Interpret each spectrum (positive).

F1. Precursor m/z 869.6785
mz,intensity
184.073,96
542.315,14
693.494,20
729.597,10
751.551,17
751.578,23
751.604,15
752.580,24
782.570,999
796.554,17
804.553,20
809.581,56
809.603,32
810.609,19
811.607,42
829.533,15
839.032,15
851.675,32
Tentative composition C49H94N2O8P+. Retention time: 6.0 min.
Peak formulas, by exact mass: 782.570: C44H81NO8P+ (C5H13N lost); 184.073: C5H15NO4P+

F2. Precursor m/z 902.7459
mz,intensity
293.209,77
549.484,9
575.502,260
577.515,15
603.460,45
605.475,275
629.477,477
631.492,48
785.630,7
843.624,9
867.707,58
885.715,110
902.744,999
Tentative composition C55H100NO8+. Retention time: 8.8 min.
Peak formulas, by exact mass: 902.744: precursor; 885.715: C55H97O8+ (NH3 lost); 867.707: C55H95O7+ (H2O + NH3 lost); 631.492: C39H67O6+; 629.477: C39H65O6+; 605.475: C37H65O6+; 603.460: C37H63O6+; 575.502: C37H67O4+

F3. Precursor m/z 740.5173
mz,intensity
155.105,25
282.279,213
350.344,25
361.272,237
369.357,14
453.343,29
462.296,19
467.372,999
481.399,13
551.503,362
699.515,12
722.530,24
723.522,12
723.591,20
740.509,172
[M+H]+ of C41H74NO8P; a weak lead is CCC=CCC=CCC=CCC=CCCCCCCC(=O)OCC(O)COP(=O)(O)OCCNC(=O)CCCCCCCCCCCCCCC or something close to it. Class: Glycerophospholipids. Retention time: 8.4 min.
Peak formulas, by exact mass: 551.503: C35H67O4+; 467.372: C28H51O5+; 361.272: C23H37O3+; 282.279: C18H36NO+
Chance of each structure for C41H74NO8P [M+H]+: CCC=CCC=CCC=CCC=CCCCCCCC(=O)OCC(O)COP(=O)(O)OCCNC(=O)CCCCCCCCCCCCCCC (0.51); none of these (0.49)

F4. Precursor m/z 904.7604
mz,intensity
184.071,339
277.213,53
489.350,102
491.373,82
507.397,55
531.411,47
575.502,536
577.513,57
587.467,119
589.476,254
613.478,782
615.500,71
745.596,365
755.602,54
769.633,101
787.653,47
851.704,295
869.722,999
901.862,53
Losses from the precursor: H2O + NH3 to 869.722. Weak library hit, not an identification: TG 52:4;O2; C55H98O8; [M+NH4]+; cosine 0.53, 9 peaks. Retention time: 8.6 min.

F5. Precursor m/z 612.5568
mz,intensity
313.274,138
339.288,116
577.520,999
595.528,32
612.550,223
C37H74NO5+; most likely C37H70O5 as [M+NH4]+. No structure assigned. Class: Glycerolipids. Retention time: 8.2 min.
Peak formulas, by exact mass: 612.550: precursor; 577.520: C37H69O4+ (H2O + NH3 lost); 339.288: C21H39O3+; 313.274: C19H37O3+

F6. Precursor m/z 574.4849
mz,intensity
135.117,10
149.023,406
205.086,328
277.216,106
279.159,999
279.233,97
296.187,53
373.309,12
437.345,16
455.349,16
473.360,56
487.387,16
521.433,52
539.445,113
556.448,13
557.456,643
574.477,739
Losses from the precursor: NH3 to 557.456, H2O + NH3 to 539.445. Retention time: 3.7 min.

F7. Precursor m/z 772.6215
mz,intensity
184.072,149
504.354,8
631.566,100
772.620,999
Tentative composition C44H87NO7P+. Class: Glycerophospholipids. Retention time: 7.6 min.
Peak formulas, by exact mass: 772.620: precursor; 631.566: C41H75O4+; 184.072: C9H12O4+•

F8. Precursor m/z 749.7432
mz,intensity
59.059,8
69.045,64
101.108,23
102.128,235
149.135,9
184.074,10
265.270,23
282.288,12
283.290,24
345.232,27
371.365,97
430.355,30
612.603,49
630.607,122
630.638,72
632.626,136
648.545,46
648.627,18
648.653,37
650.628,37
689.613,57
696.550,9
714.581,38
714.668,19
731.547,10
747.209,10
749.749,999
Low-mass fragments fit 102.128 C6H16N+, 101.108 C5H13N2+, 69.045 C3H5N2+. Retention time: 8.6 min.

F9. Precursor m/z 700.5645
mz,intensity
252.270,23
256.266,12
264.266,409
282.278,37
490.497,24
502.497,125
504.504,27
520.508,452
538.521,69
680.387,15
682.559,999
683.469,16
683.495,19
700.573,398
Tentative composition C40H79NO6P+. Another ion of the same compound would help confirm this. Retention time: 6.2 min.

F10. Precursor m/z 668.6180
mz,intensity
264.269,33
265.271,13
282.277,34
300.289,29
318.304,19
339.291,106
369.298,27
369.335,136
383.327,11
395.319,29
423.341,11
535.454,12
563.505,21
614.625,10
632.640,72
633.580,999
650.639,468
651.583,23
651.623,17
C41H82NO5+; most likely C41H78O5 as [M+NH4]+. No structure assigned. Class: Glycerolipids. A better scan would help confirm this. Retention time: 8.7 min.
Peak formulas, by exact mass: 633.580: C41H77O4+ (H2O + NH3 lost); 369.335: C23H45O3+; 339.291: C21H39O3+

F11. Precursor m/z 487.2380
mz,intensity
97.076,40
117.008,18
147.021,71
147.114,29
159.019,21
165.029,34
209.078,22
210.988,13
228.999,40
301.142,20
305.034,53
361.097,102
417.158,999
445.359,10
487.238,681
C24H41O6P2+; most likely C24H40O6P2 as [M+H]+. No structure assigned. Retention time: 5.3 min.
Peak formulas, by exact mass: 487.238: precursor; 417.158: C19H31O6P2+ (C5H10 lost); 361.097: C15H23O6P2+; 305.034: C11H15O6P2+; 147.021: C5H8O3P+
Chance of each structure for C24H40O6P2 [M+H]+: CC(C)(C)COP1OCC2(CO1)COP(Oc1ccc(C(C)(C)C)cc1C(C)(C)C)OC2 (in silico) (0.20); none of these (0.80)

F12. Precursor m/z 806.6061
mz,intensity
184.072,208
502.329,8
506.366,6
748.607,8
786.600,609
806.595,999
Tentative composition C47H85NO7P+. Another ion of the same compound would help confirm this. Retention time: 6.8 min.

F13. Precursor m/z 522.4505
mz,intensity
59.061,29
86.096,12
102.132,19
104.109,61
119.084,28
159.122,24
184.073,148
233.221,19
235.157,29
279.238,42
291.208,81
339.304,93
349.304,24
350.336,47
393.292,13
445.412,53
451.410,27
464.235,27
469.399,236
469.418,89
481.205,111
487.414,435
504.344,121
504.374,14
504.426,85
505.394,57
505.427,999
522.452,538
Losses from the precursor: H2O + NH3 to 487.414. Candidate ion formulas, none certain: C32H60NO4+, score 0.59. Under C32H60NO4+: fragments: 505.427 C32H57O4+, 487.414 C32H55O3+. Retention time: 3.1 min.

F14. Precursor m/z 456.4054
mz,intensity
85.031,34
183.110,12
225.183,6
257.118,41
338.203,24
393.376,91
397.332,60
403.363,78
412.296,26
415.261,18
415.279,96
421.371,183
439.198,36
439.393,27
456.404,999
Tentative composition C27H54NO4+. A better scan would help confirm this. Retention time: 3.2 min.

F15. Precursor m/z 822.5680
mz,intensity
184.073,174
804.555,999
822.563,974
Likely the lipid PC 38:6;O (C46H80NO9P, [M+H]+). Retention time: 4.3 min.
Peak formulas, by exact mass: 822.563: precursor; 804.555: C46H79NO8P+ (H2O lost); 184.073: C5H15NO4P+

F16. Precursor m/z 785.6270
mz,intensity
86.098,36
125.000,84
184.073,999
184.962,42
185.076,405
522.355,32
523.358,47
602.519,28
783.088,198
Tentative composition C45H87NO7P+. Retention time: 6.4 min.

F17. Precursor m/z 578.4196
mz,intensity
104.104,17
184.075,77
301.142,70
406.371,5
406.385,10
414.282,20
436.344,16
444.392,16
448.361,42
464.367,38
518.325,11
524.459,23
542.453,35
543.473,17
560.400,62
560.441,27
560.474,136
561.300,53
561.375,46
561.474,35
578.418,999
Tentative composition C30H61NO7P+. Retention time: 3.5 min.

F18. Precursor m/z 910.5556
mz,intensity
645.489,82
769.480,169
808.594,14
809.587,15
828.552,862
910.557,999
Tentative composition C47H83NaO13P+. The selected precursor is its M+1 isotope peak. Retention time: 6.1 min.

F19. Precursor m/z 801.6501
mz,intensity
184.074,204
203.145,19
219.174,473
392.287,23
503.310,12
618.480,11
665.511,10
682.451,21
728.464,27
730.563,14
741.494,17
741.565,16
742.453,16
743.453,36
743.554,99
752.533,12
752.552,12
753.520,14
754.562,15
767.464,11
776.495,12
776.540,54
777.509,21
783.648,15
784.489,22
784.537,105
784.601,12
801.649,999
Tentative composition C45H90N2O7P+. Retention time: 5.6 min.
Peak formulas, by exact mass: 801.649: precursor; 219.174: C15H23O+; 184.074: C5H15NO4P+

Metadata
Run type: pooled QC
Study: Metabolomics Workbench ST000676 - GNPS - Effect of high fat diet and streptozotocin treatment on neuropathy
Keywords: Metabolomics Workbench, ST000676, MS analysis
